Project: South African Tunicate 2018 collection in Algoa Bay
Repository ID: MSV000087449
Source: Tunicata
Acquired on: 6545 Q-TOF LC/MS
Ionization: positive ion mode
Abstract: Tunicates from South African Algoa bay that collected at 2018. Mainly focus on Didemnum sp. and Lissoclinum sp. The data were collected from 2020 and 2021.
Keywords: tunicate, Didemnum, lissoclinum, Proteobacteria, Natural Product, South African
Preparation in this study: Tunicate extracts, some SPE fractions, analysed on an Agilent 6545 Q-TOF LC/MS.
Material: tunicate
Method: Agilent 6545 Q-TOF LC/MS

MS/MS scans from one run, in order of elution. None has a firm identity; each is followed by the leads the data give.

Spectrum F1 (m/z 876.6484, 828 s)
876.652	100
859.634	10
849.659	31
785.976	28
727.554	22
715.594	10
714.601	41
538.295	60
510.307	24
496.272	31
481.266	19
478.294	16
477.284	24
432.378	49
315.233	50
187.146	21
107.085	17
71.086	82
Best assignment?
Ion formula probably C51H91NO8P+.
Assigned peaks: 71.086: C5H11+; 107.085: C8H11+; 538.295: C28H45NO7P+; 714.601: C45H80NO5+ loss of C6H11O3P; 876.652: C51H91NO8P+ (precursor)

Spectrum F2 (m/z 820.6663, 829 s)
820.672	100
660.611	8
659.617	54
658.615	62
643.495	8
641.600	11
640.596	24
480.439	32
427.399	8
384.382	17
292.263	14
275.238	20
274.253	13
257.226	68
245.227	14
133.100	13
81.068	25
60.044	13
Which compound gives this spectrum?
Mass differences fit C6H10O5 to 658.615. By mass alone: 133.100 C10H13+, 60.044 C2H6NO+. No formula scored well. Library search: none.

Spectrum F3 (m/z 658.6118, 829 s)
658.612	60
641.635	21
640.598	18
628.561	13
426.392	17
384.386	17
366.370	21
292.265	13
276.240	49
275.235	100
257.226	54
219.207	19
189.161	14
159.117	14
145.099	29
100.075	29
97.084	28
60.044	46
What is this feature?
Mass differences fit H2O to 640.598. By mass alone: 159.117 C12H15+, 60.044 C2H6NO+. No formula scored well. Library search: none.

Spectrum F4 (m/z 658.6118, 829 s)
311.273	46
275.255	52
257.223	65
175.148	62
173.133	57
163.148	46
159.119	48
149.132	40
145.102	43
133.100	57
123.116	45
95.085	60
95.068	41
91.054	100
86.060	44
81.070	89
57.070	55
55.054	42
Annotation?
By mass alone: 173.133 C13H17+, 163.148 C12H19+, 149.132 C11H17+, 133.100 C10H13+, 123.116 C9H15+, 95.085 C7H11+, 91.054 C7H7+, 86.060 C4H8NO+, 81.070 C6H9+, 57.070 C4H9+, 55.054 C4H7+. Commonly read as 91.054 (benzyl or tropylium), though other structures fit. No formula scored well. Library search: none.

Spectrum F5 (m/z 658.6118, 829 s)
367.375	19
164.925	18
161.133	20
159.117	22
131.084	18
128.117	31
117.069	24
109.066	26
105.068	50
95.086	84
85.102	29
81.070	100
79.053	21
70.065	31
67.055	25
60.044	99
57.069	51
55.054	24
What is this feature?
By mass alone: 161.133 C12H17+, 159.117 C12H15+, 128.117 C6H14N3+, 81.070 C6H9+, 79.053 C6H7+, 70.065 C4H8N+, 67.055 C5H7+, 60.044 C2H6NO+, 57.069 C4H9+, 55.054 C4H7+. Commonly read as 70.065 (proline immonium), though other structures fit. No formula scored well. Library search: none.

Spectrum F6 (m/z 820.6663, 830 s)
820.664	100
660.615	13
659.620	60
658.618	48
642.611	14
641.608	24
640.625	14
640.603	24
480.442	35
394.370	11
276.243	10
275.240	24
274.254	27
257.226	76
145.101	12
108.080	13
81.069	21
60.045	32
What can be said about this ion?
Probably HexCer 43:3;O3, C49H91NO9, as [M+H-H2O]+.
Assigned peaks: 60.045: C2H6NO+; 81.069: C6H9+; 108.080: C7H10N+; 145.101: C11H13+; 257.226: C19H29+; 274.254: C19H32N+; 480.442: C30H58NO3+; 640.603: C43H78NO2+ loss of C6H12O6; 640.625: C40H82NO4+ loss of C9H8O4; 641.608: C40H81O5+ loss of C9H9NO3; 660.615: C39H82NO6+ loss of C10H8O2; 820.664: C49H90NO8+ (precursor)

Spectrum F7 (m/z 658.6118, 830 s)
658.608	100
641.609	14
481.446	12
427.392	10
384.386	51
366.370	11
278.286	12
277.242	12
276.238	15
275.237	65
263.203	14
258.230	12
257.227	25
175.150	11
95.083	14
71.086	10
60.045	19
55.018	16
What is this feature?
By mass alone: 71.086 C5H11+, 60.045 C2H6NO+, 55.018 C3H3O+. No formula scored well. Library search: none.

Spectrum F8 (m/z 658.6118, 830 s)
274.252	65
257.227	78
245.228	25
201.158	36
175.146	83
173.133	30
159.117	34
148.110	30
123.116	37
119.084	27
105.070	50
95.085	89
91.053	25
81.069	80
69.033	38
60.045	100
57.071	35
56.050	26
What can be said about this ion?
By mass alone: 173.133 C13H17+, 159.117 C12H15+, 123.116 C9H15+, 105.070 C8H9+, 95.085 C7H11+, 60.045 C2H6NO+. No formula scored well. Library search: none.

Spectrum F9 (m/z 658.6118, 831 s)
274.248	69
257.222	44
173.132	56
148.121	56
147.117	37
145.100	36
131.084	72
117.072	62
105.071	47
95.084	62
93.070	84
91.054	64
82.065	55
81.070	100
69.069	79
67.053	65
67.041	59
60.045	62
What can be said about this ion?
By mass alone: 173.132 C13H17+, 147.117 C11H15+, 93.070 C7H9+, 91.054 C7H7+, 82.065 C5H8N+, 81.070 C6H9+, 67.053 C5H7+, 60.045 C2H6NO+. Commonly read as 91.054 (benzyl or tropylium), though other structures fit. No formula scored well. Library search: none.

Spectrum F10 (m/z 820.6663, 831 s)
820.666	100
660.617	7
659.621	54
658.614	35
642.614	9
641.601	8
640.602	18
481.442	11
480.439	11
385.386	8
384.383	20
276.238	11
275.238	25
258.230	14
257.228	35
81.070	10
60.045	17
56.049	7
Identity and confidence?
Probably HexCer 43:3;O3, C49H91NO9, as [M+H-H2O]+.
Assigned peaks: 56.049: C3H6N+; 60.045: C2H6NO+; 81.070: C6H9+; 275.238: C19H31O+; 384.383: C24H50NO2+; 480.439: C30H58NO3+; 640.602: C43H78NO2+ loss of C6H12O6; 641.601: C47H77+ loss of C2H13NO8; 658.614: C43H80NO3+ loss of C6H10O5; 659.621: C43H81NO3+•; 820.666: C49H90NO8+ (precursor)

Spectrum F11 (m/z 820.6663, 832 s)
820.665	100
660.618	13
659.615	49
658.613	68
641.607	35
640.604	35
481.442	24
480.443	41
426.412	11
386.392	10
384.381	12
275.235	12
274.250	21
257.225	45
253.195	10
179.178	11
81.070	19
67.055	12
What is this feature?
Probably HexCer 43:3;O3, C49H91NO9, as [M+H-H2O]+.
Assigned peaks: 81.070: C6H9+; 253.195: C19H25+; 257.225: C19H29+; 275.235: C19H31O+; 384.381: C24H50NO2+; 481.442: C34H57O+; 640.604: C43H78NO2+ loss of C6H12O6; 641.607: C40H81O5+ loss of C9H9NO3; 658.613: C43H80NO3+ loss of C6H10O5; 659.615: C40H83O6+ loss of C9H7NO2; 820.665: C49H90NO8+ (precursor)

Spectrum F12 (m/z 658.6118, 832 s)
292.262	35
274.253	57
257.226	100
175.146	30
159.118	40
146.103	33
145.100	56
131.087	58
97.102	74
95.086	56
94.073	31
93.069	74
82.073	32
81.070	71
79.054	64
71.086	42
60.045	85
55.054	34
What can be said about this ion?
Formula candidates: C43H80NO3+ (score 0.63, explains 58%). Under C43H80NO3+: assigned ions: 292.262 C19H34NO+, 274.253 C19H32N+, 257.226 C19H29+, 97.102 C7H13+, 95.086 C7H11+, 93.069 C7H9+, 81.070 C6H9+, 79.054 C6H7+, 71.086 C5H11+, 60.045 C2H6NO+, 55.054 C4H7+. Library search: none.

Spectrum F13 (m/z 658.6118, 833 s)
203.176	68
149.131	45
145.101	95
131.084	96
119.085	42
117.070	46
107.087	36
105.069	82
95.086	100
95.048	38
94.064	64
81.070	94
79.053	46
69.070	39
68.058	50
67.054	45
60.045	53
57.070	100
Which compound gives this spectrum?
By mass alone: 149.131 C11H17+, 145.101 C11H13+, 119.085 C9H11+, 117.070 C9H9+, 105.069 C8H9+, 95.086 C7H11+, 94.064 C6H8N+, 81.070 C6H9+, 79.053 C6H7+, 69.070 C5H9+, 67.054 C5H7+, 60.045 C2H6NO+, 57.070 C4H9+. No formula scored well. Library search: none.

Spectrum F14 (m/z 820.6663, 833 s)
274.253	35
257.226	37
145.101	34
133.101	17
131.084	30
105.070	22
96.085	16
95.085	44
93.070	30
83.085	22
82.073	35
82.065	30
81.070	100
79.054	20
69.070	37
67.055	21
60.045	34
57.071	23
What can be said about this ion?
Probably HexCer 43:3;O3, C49H91NO9, as [M+H-H2O]+. This scan alone may not settle the call.
Assigned peaks: 60.045: C2H6NO+; 67.055: C5H7+; 69.070: C5H9+; 79.054: C6H7+; 81.070: C6H9+; 82.065: C5H8N+; 83.085: C6H11+; 93.070: C7H9+; 95.085: C7H11+; 105.070: C8H9+; 131.084: C10H11+; 133.101: C10H13+; 145.101: C11H13+; 257.226: C19H29+; 274.253: C19H32N+

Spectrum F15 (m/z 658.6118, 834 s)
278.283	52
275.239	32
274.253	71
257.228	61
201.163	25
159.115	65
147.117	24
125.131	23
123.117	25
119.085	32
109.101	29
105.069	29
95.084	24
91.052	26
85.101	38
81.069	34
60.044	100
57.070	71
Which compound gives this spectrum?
Formula candidates: C43H80NO3+ (score 0.63, explains 59%). Under C43H80NO3+: peaks explained: 278.283 C19H36N+, 274.253 C19H32N+, 201.163 C15H21+, 147.117 C11H15+, 123.117 C9H15+, 119.085 C9H11+, 109.101 C8H13+, 85.101 C6H13+, 81.069 C6H9+, 60.044 C2H6NO+, 57.070 C4H9+. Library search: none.

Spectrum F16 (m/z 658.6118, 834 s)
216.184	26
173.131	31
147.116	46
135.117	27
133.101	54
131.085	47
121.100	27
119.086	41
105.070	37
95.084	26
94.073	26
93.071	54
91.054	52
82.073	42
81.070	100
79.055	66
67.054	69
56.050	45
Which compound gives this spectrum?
Formula candidates: C43H80NO3+ (score 0.73, explains 69%). Under C43H80NO3+: fragments: 173.131 C13H17+, 147.116 C11H15+, 135.117 C10H15+, 133.101 C10H13+, 131.085 C10H11+, 121.100 C9H13+, 105.070 C8H9+, 91.054 C7H7+, 81.070 C6H9+, 79.055 C6H7+, 67.054 C5H7+, 56.050 C3H6N+. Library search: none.

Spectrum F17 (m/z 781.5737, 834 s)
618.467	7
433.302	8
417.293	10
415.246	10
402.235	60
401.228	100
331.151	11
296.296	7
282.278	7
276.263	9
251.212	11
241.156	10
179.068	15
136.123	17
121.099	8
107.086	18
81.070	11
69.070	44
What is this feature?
By mass alone: 107.086 C8H11+, 81.070 C6H9+, 69.070 C5H9+. No formula scored well. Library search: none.

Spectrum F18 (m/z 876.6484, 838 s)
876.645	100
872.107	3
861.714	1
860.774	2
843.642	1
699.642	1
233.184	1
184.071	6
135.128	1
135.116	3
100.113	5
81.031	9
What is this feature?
Ion formula probably C51H91NO8P+.

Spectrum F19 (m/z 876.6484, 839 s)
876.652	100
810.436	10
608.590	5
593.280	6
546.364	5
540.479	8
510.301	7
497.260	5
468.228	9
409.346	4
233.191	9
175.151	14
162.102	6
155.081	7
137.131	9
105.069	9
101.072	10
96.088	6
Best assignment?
By mass alone: 162.102 C9H12N3+. No formula scored well. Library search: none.

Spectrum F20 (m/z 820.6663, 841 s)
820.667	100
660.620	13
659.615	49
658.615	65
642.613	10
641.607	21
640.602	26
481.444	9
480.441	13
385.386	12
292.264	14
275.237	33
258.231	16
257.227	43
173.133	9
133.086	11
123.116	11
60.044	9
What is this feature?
Probably HexCer 43:3;O3, C49H91NO9, as [M+H-H2O]+.
Assigned peaks: 60.044: C2H6NO+; 123.116: C9H15+; 257.227: C19H29+; 275.237: C19H31O+; 292.264: C19H34NO+; 480.441: C30H58NO3+; 640.602: C43H78NO2+ loss of C6H12O6; 641.607: C40H81O5+ loss of C9H9NO3; 658.615: C43H80NO3+ loss of C6H10O5; 820.667: C49H90NO8+ (precursor)

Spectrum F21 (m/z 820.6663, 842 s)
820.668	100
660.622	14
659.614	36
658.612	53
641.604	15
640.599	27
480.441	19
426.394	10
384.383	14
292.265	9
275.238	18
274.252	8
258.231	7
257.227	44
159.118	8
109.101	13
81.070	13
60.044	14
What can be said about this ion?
Probably HexCer 43:3;O3, C49H91NO9, as [M+H-H2O]+.
Assigned peaks: 60.044: C2H6NO+; 81.070: C6H9+; 109.101: C8H13+; 257.227: C19H29+; 274.252: C19H32N+; 275.238: C19H31O+; 384.383: C24H50NO2+; 426.394: C26H52NO3+; 480.441: C30H58NO3+; 640.599: C43H78NO2+ loss of C6H12O6; 658.612: C43H80NO3+ loss of C6H10O5; 660.622: C47H80O+•; 820.668: C49H90NO8+ (precursor)

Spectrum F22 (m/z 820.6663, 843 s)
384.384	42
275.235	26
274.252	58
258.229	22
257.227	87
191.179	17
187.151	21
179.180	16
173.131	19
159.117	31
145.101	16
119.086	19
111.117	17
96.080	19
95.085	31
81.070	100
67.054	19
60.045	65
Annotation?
Probably HexCer 43:3;O3, C49H91NO9, as [M+H-H2O]+. This scan alone may not settle the call.
Assigned peaks: 60.045: C2H6NO+; 67.054: C5H7+; 81.070: C6H9+; 95.085: C7H11+; 96.080: C6H10N+; 111.117: C8H15+; 145.101: C11H13+; 159.117: C12H15+; 179.180: C13H23+; 191.179: C14H23+; 257.227: C19H29+; 274.252: C19H32N+; 275.235: C19H31O+; 384.384: C24H50NO2+

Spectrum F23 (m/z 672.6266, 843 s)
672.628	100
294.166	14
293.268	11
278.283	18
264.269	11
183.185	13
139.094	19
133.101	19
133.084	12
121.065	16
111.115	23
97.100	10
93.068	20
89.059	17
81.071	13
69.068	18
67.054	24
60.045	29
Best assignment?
Probably Cer 42:1;O2, C42H83NO3, as [M+Na]+. This ion alone may not settle the call.
Assigned peaks: 60.045: C2H6NO+; 67.054: C5H7+; 121.065: C8H9O+; 133.101: C10H13+; 264.269: C18H34N+; 278.283: C19H36N+; 672.628: C42H83NNaO3+ (precursor)

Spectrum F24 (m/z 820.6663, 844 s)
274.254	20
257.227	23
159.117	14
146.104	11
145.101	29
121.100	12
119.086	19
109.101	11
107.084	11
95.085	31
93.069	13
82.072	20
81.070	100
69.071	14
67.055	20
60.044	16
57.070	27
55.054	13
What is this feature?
Probably HexCer 43:3;O3, C49H91NO9, as [M+H-H2O]+. This scan alone may not settle the call.
Assigned peaks: 55.054: C4H7+; 57.070: C4H9+; 60.044: C2H6NO+; 67.055: C5H7+; 81.070: C6H9+; 95.085: C7H11+; 109.101: C8H13+; 119.086: C9H11+; 121.100: C9H13+; 145.101: C11H13+; 159.117: C12H15+; 257.227: C19H29+; 274.254: C19H32N+

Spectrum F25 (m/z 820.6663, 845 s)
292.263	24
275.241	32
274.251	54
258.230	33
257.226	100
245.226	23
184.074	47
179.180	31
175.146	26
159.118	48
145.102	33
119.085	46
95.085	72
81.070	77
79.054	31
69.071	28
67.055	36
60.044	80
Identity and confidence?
By mass alone: 119.085 C9H11+, 95.085 C7H11+, 81.070 C6H9+, 79.054 C6H7+, 67.055 C5H7+, 60.044 C2H6NO+. No formula scored well. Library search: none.
